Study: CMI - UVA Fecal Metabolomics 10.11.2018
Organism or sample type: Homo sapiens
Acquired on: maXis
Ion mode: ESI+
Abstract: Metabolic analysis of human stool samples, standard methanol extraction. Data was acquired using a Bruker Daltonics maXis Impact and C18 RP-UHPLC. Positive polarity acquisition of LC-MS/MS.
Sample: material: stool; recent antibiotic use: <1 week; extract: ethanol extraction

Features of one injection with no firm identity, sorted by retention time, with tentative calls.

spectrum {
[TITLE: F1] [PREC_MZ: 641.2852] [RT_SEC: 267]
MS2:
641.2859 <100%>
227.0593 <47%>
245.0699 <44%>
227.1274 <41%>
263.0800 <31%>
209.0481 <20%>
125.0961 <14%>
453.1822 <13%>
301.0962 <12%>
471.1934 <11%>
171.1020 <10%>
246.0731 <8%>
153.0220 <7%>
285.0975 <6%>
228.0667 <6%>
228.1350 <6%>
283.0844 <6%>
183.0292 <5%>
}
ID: Low-mass fragments fit 125.0961 C8H13O+.

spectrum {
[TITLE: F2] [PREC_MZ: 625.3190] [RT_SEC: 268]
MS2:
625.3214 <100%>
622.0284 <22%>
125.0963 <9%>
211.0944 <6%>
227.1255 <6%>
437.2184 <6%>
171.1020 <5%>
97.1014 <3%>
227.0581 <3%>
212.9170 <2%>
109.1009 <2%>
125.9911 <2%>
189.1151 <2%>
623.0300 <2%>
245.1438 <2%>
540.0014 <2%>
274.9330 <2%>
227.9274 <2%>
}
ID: Ion formula probably C30H50NaO12+.

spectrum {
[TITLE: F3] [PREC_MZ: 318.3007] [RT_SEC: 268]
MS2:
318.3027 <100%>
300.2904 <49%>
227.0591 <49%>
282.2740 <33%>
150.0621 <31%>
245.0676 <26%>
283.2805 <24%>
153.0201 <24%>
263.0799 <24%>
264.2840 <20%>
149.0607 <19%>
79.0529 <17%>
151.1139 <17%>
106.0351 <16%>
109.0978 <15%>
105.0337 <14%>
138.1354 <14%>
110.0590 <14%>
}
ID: Precursor loses H2O to 300.2904.

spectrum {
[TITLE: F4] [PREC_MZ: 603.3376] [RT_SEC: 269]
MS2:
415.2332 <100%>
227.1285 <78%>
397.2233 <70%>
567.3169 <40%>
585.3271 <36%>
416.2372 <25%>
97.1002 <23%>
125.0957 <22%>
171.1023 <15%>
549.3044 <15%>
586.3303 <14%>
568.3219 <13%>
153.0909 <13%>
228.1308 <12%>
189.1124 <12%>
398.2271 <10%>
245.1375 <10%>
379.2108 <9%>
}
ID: The ion is C30H51O12+.

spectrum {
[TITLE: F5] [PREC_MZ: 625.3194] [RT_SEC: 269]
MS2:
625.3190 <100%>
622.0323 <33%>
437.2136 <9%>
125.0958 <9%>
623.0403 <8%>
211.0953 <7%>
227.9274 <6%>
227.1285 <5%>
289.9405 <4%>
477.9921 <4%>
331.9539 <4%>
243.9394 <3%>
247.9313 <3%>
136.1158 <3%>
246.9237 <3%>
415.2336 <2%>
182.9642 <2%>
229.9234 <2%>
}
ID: Ion formula probably C30H50NaO12+. This scan alone may not settle the call.

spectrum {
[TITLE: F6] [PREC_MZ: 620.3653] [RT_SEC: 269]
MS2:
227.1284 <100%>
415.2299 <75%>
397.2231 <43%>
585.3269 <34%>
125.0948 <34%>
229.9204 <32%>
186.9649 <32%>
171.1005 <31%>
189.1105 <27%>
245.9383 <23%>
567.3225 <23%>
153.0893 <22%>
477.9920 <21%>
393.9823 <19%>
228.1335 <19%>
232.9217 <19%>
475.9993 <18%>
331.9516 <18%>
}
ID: Ion formula probably C30H54NO12+. This scan alone may not settle the call.

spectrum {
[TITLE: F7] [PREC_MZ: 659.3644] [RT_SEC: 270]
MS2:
227.1274 <100%> [C12H19O4+]
453.2519 <43%>
623.3411 <39%> [C33H51O11+ (2 H2O lost)]
125.0960 <35%> [C8H13O+]
397.2245 <31%>
454.2498 <23%>
171.1012 <22%> [C9H15O3+]
471.2588 <22%> [C24H39O9+]
97.1021 <20%>
369.2069 <19%>
415.2277 <17%>
111.0429 <16%> [C6H7O2+]
228.1299 <15%>
83.0857 <14%> [C6H11+]
153.1270 <14%> [C10H17O+]
109.1013 <13%> [C8H13+]
229.0834 <12%>
639.3926 <12%>
}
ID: Ion formula probably C33H55O13+. This scan alone may not settle the call.

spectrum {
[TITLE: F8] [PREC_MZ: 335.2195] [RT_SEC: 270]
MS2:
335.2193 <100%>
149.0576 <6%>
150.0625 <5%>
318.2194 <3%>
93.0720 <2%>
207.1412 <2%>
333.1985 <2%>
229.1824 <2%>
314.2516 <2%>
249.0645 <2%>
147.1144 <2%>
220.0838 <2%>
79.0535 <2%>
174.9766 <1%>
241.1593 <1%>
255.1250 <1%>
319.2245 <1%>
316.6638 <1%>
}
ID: Ion formula probably C18H32NaO4+.

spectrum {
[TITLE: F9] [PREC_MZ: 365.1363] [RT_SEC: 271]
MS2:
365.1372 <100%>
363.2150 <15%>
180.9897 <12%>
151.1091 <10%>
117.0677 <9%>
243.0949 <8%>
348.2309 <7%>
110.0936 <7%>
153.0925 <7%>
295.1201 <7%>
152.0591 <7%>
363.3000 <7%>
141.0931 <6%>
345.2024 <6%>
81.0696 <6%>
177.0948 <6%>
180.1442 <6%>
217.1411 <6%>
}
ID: Ion formula probably C20H22NaO5+.

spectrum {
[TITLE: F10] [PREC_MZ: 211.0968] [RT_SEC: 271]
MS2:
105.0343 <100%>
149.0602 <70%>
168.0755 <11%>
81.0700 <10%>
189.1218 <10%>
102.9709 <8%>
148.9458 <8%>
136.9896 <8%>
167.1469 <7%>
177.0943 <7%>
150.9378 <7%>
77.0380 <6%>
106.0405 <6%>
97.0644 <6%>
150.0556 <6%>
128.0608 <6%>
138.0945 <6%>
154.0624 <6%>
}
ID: Ion formula probably C11H15O4+.

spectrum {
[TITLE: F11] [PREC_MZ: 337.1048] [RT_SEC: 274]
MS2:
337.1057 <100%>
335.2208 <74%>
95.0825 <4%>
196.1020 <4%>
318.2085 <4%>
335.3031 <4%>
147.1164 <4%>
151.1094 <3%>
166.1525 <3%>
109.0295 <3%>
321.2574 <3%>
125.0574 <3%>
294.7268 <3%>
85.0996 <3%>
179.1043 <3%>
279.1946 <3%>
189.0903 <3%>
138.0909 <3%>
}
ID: The ion is C18H18NaO5+. This ion alone may not settle the call.

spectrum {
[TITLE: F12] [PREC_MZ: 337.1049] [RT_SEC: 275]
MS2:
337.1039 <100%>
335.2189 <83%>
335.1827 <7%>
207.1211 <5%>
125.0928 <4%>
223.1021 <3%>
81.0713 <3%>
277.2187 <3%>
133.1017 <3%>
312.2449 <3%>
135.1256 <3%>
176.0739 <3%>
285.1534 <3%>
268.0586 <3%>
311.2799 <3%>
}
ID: The ion is C18H18NaO5+. This ion alone may not settle the call.

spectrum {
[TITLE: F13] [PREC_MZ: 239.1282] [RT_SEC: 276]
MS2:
105.0334 <100%> [C7H5O+]
163.0750 <94%> [C10H11O2+ (C3H8O2 lost)]
164.0757 <22%>
97.1035 <16%>
218.1273 <15%>
99.0423 <15%>
127.1146 <15%>
171.9387 <14%>
148.0767 <13%>
112.0742 <13%>
219.0570 <13%>
90.9459 <12%>
166.1248 <12%>
140.9562 <11%>
81.0706 <10%> [C6H9+]
86.0941 <10%>
94.0732 <10%>
217.1209 <10%>
}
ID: Ion C13H19O4+, likely [M+H]+ of C13H18O4; structure open. Likely class: Benzene and substituted derivatives. This scan alone may not settle the call.
Candidates for C13H18O4 [M+H]+, with the chance of each: 1-(2-hydroxypropoxy)propan-2-yl benzoate, CC(O)COCC(C)OC(=O)c1ccccc1: 0.17; 1-(1-hydroxypropan-2-yloxy)propan-2-yl benzoate, CC(CO)OCC(C)OC(=O)c1ccccc1: 0.08; 2-(2-hydroxypropoxy)propyl benzoate, CC(O)COC(C)COC(=O)c1ccccc1: 0.08; 3-(3-hydroxypropoxy)propyl benzoate, O=C(OCCCOCCCO)c1ccccc1: 0.05; 2-(1-hydroxypropan-2-yloxy)propyl benzoate, CC(CO)OC(C)COC(=O)c1ccccc1: 0.04; other: 0.58

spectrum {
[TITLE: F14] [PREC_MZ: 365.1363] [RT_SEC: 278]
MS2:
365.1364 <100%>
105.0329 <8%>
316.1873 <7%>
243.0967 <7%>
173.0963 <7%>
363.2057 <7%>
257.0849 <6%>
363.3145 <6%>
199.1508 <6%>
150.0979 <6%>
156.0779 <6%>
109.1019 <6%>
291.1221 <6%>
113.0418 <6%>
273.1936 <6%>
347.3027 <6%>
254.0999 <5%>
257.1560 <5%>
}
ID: Ion formula probably C20H22NaO5+. This scan alone may not settle the call.

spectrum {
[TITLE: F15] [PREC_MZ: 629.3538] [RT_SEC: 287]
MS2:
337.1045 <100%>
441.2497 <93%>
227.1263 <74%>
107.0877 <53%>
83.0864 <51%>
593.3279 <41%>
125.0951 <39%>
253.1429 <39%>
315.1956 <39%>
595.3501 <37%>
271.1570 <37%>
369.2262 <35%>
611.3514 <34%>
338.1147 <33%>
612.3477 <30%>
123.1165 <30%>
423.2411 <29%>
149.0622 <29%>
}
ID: Ion formula probably C32H53O12+.

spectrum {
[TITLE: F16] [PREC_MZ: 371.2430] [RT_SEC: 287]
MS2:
371.2437 <100%> [precursor]
149.0591 <68%> [C9H9O2+]
189.1121 <54%> [C9H17O4+]
125.0947 <52%>
127.1116 <26%> [C8H15O+]
171.1023 <24%>
227.1289 <19%>
85.0279 <13%> [C4H5O2+]
83.0852 <11%> [C6H11+]
97.1011 <11%> [C7H13+]
105.0335 <10%> [C7H5O+]
190.1130 <7%>
135.0809 <6%> [C9H11O+]
83.0501 <6%>
128.1137 <5%>
283.2102 <5%>
143.0984 <5%>
309.2138 <4%>
}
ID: Ion formula probably C20H35O6+. This scan alone may not settle the call.

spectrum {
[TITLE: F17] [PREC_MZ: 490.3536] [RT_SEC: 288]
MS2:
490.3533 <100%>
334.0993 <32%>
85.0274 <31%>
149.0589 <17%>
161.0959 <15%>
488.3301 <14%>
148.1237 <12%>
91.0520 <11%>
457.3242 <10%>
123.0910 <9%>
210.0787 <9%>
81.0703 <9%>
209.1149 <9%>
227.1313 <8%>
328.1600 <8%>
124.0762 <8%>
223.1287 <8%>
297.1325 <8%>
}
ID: Ion formula probably C29H48NO5+. This scan alone may not settle the call.

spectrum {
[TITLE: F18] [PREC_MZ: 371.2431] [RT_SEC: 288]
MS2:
371.2426 <100%> [precursor]
149.0595 <57%> [C9H9O2+]
189.1126 <48%> [C9H17O4+]
127.1123 <43%> [C8H15O+]
125.0966 <42%> [C8H13O+]
171.1007 <24%> [C9H15O3+]
97.1011 <16%> [C7H13+]
227.1318 <11%>
93.0694 <9%> [C7H9+]
143.1039 <9%>
107.0855 <9%> [C8H11+]
105.0343 <8%> [C7H5O+]
95.0835 <7%>
83.0870 <7%>
97.0684 <5%>
153.0930 <5%>
301.0941 <5%>
135.0807 <4%> [C9H11O+]
}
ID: Ion formula probably C20H35O6+. This scan alone may not settle the call.

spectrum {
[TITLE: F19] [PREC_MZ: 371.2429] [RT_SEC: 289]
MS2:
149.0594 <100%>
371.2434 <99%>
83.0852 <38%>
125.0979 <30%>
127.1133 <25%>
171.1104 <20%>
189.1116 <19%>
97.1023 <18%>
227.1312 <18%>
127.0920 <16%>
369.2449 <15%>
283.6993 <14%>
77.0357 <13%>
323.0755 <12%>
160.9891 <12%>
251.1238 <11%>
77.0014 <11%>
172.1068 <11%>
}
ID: Ion formula probably C20H35O6+.

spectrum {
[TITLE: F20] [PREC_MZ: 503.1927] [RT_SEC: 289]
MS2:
149.0599 <100%> [C9H9O2+]
105.0331 <22%> [C7H5O+]
193.0878 <11%>
150.0631 <8%>
99.0444 <7%> [C5H7O2+]
337.1322 <5%>
106.0363 <4%>
}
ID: Ion C26H31O10+, likely [M+H]+ of C26H30O10; structure open. This scan alone may not settle the call.
Candidates for C26H30O10 [M+H]+, with the chance of each: O=C(CCC(=O)OCCOCCOC(=O)c1ccccc1)OCCOCCOC(=O)c1ccccc1 (in silico): 0.11; other: 0.89

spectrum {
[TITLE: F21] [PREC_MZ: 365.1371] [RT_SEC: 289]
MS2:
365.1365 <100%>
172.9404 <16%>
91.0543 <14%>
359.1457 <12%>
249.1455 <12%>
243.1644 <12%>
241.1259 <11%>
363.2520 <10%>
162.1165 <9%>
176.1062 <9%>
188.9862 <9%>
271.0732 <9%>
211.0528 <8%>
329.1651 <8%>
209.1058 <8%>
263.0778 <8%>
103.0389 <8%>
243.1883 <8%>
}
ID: Ion formula probably C20H22NaO5+. This scan alone may not settle the call.

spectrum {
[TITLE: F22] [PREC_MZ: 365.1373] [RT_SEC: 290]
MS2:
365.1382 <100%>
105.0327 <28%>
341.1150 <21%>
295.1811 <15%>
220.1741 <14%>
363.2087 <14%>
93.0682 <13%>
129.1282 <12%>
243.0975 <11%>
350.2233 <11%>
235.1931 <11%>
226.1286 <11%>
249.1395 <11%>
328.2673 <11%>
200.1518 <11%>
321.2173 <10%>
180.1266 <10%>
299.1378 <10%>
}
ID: No confident match or formula.

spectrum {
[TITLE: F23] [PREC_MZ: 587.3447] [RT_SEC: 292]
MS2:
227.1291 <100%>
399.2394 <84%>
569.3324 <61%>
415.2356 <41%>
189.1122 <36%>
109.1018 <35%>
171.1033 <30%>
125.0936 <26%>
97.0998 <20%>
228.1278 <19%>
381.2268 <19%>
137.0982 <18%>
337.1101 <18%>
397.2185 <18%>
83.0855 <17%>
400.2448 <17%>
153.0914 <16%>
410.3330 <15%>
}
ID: Ion formula probably C30H51O11+. This scan alone may not settle the call.

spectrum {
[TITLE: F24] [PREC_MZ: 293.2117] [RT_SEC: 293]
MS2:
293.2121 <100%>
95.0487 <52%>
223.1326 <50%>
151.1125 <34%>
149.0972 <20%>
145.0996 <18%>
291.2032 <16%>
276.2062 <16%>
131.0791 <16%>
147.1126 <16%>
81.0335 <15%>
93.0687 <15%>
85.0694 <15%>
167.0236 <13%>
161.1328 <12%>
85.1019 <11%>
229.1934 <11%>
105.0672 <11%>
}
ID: The ion is C18H29O3+. This scan alone may not settle the call.

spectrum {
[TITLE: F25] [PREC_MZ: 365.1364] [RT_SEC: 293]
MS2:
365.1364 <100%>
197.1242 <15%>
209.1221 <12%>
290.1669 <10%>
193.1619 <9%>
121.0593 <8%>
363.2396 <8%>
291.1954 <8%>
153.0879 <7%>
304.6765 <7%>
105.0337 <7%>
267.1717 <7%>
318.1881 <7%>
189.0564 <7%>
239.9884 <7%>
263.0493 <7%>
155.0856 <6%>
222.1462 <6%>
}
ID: Ion formula probably C20H22NaO5+. This scan alone may not settle the call.
